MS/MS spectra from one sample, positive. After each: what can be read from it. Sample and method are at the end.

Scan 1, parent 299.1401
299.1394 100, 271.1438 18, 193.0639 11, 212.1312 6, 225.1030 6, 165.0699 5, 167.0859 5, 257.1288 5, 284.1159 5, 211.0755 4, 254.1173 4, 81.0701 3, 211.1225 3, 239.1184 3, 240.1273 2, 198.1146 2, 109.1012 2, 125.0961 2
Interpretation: Precursor loses C2H2O to 257.1288, C2H4O2 to 239.1184. Small ions: 167.0859 C13H11+, 125.0961 C8H13O+, 109.1012 C8H13+, 81.0701 C6H9+. Retention 215 s.

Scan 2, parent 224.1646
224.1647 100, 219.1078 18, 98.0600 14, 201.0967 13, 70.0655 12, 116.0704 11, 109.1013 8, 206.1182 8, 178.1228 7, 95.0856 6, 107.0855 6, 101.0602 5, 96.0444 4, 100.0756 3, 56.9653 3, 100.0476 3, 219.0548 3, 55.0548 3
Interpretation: Tentative composition C13H22NO2+. Retention 152 s.
Assigned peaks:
55.0548 = C4H7+ (C9H15NO2 lost)
70.0655 = C4H8N+ (C9H14O2 lost)
95.0856 = C7H11+ (C6H11NO2 lost)
96.0444 = C5H6NO+ (C8H16O lost)
98.0600 = C5H8NO+ (C8H14O lost)
100.0756 = C5H10NO+ (C8H12O lost)
101.0602 = C5H9O2+ (C8H13N lost)
107.0855 = C8H11+ (C5H11NO2 lost)
109.1013 = C8H13+ (C5H9NO2 lost)
116.0704 = C5H10NO2+ (C8H12 lost)
178.1228 = C11H16NO+ (C2H6O lost)
224.1647 = C13H22NO2+ precursor

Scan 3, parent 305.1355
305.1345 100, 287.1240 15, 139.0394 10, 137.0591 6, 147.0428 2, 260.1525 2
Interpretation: The ion is C15H22NaO5+. This scan alone may not settle the call. Retention 135 s.

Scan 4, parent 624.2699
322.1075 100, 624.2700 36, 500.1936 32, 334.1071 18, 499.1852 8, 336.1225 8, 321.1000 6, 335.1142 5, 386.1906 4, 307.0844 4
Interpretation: Unknown. Retention 224 s.

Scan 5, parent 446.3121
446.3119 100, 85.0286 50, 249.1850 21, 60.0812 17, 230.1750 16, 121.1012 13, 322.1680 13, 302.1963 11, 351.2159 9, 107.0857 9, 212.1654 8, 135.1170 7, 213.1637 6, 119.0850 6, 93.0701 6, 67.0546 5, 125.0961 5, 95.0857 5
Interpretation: Tentative composition C23H44NO7+. Another ion of the same compound would help confirm this. Retention 207 s.
Assigned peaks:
67.0546 = C5H7+
85.0286 = C4H5O2+
93.0701 = C7H9+
95.0857 = C7H11+
107.0857 = C8H11+
119.0850 = C9H11+
121.1012 = C9H13+
125.0961 = C8H13O+
135.1170 = C10H15+
212.1654 = C12H22NO2+
213.1637 = C16H21+
230.1750 = C12H24NO3+
302.1963 = C15H28NO5+ (C8H16O2 lost)
351.2159 = C20H31O5+ (C3H13NO2 lost)
446.3119 = C23H44NO7+ precursor

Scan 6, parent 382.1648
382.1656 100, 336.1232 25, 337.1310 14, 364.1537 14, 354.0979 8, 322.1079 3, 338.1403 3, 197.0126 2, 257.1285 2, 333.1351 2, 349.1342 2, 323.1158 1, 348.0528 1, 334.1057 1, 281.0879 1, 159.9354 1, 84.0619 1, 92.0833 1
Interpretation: Likely formula C22H23NO5 ([M+H]+, ion C22H24NO5+). Retention 195 s.
Assigned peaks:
322.1079 = C19H16NO4+ (C3H8O lost)
336.1232 = C20H18NO4+ (C2H6O lost)
337.1310 = C20H19NO4+•
364.1537 = C22H22NO4+ (H2O lost)
382.1656 = C22H24NO5+ precursor

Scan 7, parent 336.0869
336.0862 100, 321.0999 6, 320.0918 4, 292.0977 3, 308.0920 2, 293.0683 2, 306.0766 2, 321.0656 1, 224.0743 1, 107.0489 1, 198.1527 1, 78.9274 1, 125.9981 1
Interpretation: The ion is C19H14NO5+. Retention 179 s.

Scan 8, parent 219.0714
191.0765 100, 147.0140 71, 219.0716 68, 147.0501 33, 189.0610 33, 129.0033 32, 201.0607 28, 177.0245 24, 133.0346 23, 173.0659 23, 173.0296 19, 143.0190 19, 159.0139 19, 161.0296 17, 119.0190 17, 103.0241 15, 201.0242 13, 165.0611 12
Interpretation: Precursor loses H2O to 201.0607, CO to 191.0765, CH2O to 189.0610, C3H6 to 177.0245. Retention 21 s.

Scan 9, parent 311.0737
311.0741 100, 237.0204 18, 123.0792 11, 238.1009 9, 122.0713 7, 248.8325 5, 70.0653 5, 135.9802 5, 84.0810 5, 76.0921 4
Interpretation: Small ions: 122.0713 C6H8N3+, 84.0810 C5H10N+, 70.0653 C4H8N+. Often a marker: 84.0810 (lysine or pipecolate immonium), 70.0653 (proline immonium); isomers are possible. Retention 32 s.

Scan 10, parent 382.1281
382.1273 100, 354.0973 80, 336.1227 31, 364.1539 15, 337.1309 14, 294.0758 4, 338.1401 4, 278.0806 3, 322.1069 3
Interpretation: Tentative composition C21H20NO6+. Retention 193 s.
Assigned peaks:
278.0806 = C17H12NO3+ (C4H8O3 lost)
294.0758 = C17H12NO4+ (C4H8O2 lost)
322.1069 = C19H16NO4+ (C2H4O2 lost)
336.1227 = C20H18NO4+ (CH2O2 lost)
337.1309 = C20H19NO4+•
354.0973 = C19H16NO6+ (C2H4 lost)
382.1273 = C21H20NO6+ precursor

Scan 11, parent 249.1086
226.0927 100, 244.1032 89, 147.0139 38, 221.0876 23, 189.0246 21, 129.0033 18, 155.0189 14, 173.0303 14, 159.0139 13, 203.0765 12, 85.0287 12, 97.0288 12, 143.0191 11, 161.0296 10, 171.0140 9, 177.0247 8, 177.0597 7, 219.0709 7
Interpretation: Small ions: 97.0288 C5H5O2+, 85.0287 C4H5O2+. Retention 28 s.

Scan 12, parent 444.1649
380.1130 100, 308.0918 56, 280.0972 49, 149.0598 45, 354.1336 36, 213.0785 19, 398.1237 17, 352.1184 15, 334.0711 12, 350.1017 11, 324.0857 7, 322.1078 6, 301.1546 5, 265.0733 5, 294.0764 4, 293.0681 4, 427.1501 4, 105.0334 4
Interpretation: Precursor loses C2H6O to 398.1237. Formula candidates: C23H26NO8+, score 0.87. Assuming C23H26NO8+: fragment formulas: 398.1237 C21H20NO7+, 380.1130 C21H18NO6+, 354.1336 C20H20NO5+, 352.1184 C20H18NO5+, 350.1017 C20H16NO5+, 324.0857 C18H14NO5+, 322.1078 C19H16NO4+, 308.0918 C18H14NO4+, 294.0764 C17H12NO4+, 280.0972 C17H14NO3+, 149.0598 C9H9O2+. Retention 184 s.

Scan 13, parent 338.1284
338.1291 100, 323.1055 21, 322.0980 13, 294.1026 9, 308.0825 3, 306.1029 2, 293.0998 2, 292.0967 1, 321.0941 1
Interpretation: Formula candidates: C22H16N3O+, score 0.79. Top candidate: [M+H]+ of C22H15N3O. Assuming C22H16N3O+: fragments: 322.0980 C21H12N3O+, 306.1029 C21H12N3+, 294.1026 C20H12N3+. Retention 204 s.

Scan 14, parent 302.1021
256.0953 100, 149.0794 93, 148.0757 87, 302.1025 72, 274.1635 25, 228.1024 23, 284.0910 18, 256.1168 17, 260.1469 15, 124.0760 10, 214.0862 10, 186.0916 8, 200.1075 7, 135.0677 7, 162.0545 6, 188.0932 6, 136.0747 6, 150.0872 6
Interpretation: The ion is C16H16NO5+. This scan alone may not settle the call. Retention 189 s.

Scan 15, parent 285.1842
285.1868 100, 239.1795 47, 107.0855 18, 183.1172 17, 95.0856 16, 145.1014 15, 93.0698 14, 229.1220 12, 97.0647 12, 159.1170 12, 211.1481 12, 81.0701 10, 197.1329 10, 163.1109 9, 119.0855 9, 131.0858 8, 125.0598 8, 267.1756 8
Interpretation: Precursor loses CH2O2 to 239.1795, C4H8 to 229.1220. Formula candidates: C19H25O2+, score 0.88. Assuming C19H25O2+: peaks explained: 239.1795 C18H23+, 229.1220 C15H17O2+, 211.1481 C16H19+, 197.1329 C15H17+, 183.1172 C14H15+, 163.1109 C11H15O+, 159.1170 C12H15+, 145.1014 C11H13+, 131.0858 C10H11+, 125.0598 C7H9O2+, 119.0855 C9H11+, 107.0855 C8H11+, 97.0647 C6H9O+, 95.0856 C7H11+, 93.0698 C7H9+, 81.0701 C6H9+. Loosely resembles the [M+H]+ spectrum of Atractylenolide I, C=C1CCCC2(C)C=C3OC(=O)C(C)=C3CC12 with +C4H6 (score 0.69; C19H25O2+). Retention 187 s.

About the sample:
Species: Homo sapiens
MS platform: Q Exactive
Treatment: bacteriophage therapy with antibiotics
Clinical group: Staphylococcus aureus device infection
Method: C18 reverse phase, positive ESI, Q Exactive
Material: feces swab
Time: day 18
Extract: ethanol-water (9:1)
Dataset: Bacteriophage
